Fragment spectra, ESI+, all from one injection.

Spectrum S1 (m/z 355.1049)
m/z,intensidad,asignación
163.039,100,C9H7O3+ caffeoyl acylium
135.044,20,C8H7O2+ (piece *C=Cc1ccc(O)c(O)c1)
145.028,14,C9H5O2+
164.040,9,
177.049,7,
Which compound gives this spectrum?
Likely Chlorogenic Acid, O=C(C=Cc1ccc(O)c(O)c1)OC1CC(O)(C(=O)O)CC(O)C1O (C16H18O9, [M+H]+). Likely class: Cinnamic acids and derivatives. Estimated probability 0.87. It comes off at 3.0 min.
Possible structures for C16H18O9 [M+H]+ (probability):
Chlorogenic Acid, O=C(C=Cc1ccc(O)c(O)c1)OC1CC(O)(C(=O)O)CC(O)C1O: 0.87
Cryptochlorogenic acid, O=C(C=Cc1ccc(O)c(O)c1)OC1C(O)CC(O)(C(=O)O)CC1O: 0.04
not listed: 0.09

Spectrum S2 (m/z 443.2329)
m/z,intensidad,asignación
443.232,100,C28H31N2O3+ (precursor)
415.201,72,C26H27N2O3+ (loss of C2H4)
416.204,22,
417.212,2,
386.161,2,
Annotation?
Ion formula probably C28H31N2O3+. Likely class: Benzopyrans. Estimated probability 0.85. It comes off at 6.3 min.

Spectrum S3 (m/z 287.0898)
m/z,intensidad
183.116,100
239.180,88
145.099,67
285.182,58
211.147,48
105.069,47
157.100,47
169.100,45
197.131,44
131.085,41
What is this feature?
By mass alone: 131.085 C10H11+, 105.069 C8H9+. It comes off at 3.7 min.

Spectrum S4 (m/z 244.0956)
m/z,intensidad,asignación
244.095,100,C14H14NO3+ (precursor)
123.044,78,C7H7O2+
108.044,77,C6H6NO+
122.059,16,C7H8NO+
124.046,12,
134.058,7,C8H8NO+
109.049,7,
126.055,6,C6H8NO2+
172.089,2,
105.035,2,
Best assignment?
Ion C14H14NO3+, likely [M+H]+ of C14H13NO3; structure open. Estimated probability 0.82. It comes off at 0.6 min.

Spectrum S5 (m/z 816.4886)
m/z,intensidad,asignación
501.271,100,
136.075,92,C8H10NO+
572.306,85,
338.207,65,
502.274,32,
573.313,30,
473.276,30,
685.391,18,
137.078,14,
235.108,13,C12H15N2O3+
What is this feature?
Ion C41H66N7O10+, likely [M+H]+ of C41H65N7O10; structure open. Estimated probability 0.75. It comes off at 5.5 min.

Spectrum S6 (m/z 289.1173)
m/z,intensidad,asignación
179.081,100,C9H11N2O2+
111.043,38,C6H7O2+
161.070,17,C9H9N2O+
83.051,13,
180.084,8,
133.076,5,C8H9N2+
112.046,4,
135.043,4,
121.076,3,
120.066,3,
Annotation?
Ion formula probably C15H17N2O4+. Estimated probability 0.55. It comes off at 1.6 min.

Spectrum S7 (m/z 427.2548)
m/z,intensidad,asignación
86.097,100,C5H12N+
197.127,80,C10H17N2O2+
203.137,38,C9H19N2O3+
225.120,11,
198.131,9,
204.139,7,
84.045,7,C4H6NO+
87.101,6,
310.211,6,C16H28N3O3+
141.065,5,C6H9N2O2+
What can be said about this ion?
Ion C20H35N4O6+, likely [M+H]+ of C20H34N4O6; structure open. Likely class: Polypeptides. Estimated probability 0.82. It comes off at 4.0 min.
Possible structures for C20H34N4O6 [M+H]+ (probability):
CC(C)CC(NC(=O)C(CC(C)C)NC(=O)C1CCC(=O)N1)C(=O)NC(C)C(=O)O (in silico): 0.07
CCC(C)C(NC(=O)C1CCC(=O)N1)C(=O)NC(C(=O)NC(C)C(=O)O)C(C)CC (in silico): 0.05
CCC(C)C(NC(=O)C1CCC(=O)N1)C(=O)NC(CC(C)C)C(=O)NC(C)C(=O)O (in silico): 0.03
not listed: 0.85

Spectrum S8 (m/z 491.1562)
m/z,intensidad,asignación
189.054,100,C11H9O3+
247.144,35,
137.058,21,C8H9O2+
299.091,20,C17H15O5+
190.059,13,
219.147,10,
161.058,9,C10H9O2+
300.093,8,
151.082,6,
156.085,6,
What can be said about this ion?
Ion formula probably C24H27O11+. Estimated probability 0.58. It comes off at 4.0 min.

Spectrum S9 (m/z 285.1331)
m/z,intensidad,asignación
110.072,100,C5H8N3+
120.081,32,C8H10N+
285.133,24,C15H17N4O2+ (precursor)
212.117,21,C13H14N3+ (loss of C2H3NO2)
257.140,12,C14H17N4O+ (loss of CO)
134.093,8,
83.060,7,C4H7N2+
166.060,6,C7H8N3O2+
135.043,5,C8H7O2+
163.037,5,
What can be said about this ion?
[M+H]+ of C15H16N4O2; a weak lead is CYCLO(-HIS-PHE), O=C1NC(Cc2cnc[nH]2)C(=O)NC1Cc1ccccc1 or something close to it. Likely class: Carboxylic acids and derivatives. Estimated probability 0.70. It comes off at 0.9 min.
Possible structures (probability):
CYCLO(-HIS-PHE), O=C1NC(Cc2cnc[nH]2)C(=O)NC1Cc1ccccc1 as [M+H]+: 0.70
Phe-his, NC(Cc1ccccc1)C(=O)NC(Cc1cnc[nH]1)C(=O)O as [M+H-H2O]+: 0.09
not listed: 0.21

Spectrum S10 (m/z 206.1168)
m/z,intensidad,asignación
206.115,100,C12H16NO2+ (precursor)
189.114,35,
204.101,15,
146.095,13,C10H12N+ (loss of C2H4O2)
160.113,13,C11H14N+ (loss of CH2O2)
134.057,12,
204.064,11,
162.088,9,
165.021,8,
109.053,8,
Identity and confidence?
Ion C12H16NO2+, likely [M+H]+ of C12H15NO2; structure open. Estimated probability 0.80. It comes off at 0.7 min.

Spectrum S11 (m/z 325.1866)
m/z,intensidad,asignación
184.107,100,C8H14N3O2+
163.038,18,C9H7O3+
252.167,14,
149.072,11,
297.192,11,C14H25N4O3+ (loss of CO)
325.187,10,C15H25N4O4+ (precursor)
185.112,9,
70.067,6,
166.096,6,C8H12N3O+
183.149,6,C10H19N2O+
What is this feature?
Ion C15H25N4O4+, likely [M+H]+ of C15H24N4O4; structure open. Likely class: Carboxylic acids and derivatives. Estimated probability 0.80. It comes off at 3.4 min.

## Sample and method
Source given for the study: food metagenome
Instrument: maXis
Run details: method: C18 reverse phase UHPLC, ESI positive, Bruker maXis impact HD; material: Candy_NFS; food category: food_source_complex; extract: ethanol-water (19:1); setting: solid material, frozen
Data set: GFOP - Food - Beverage - Data set 1
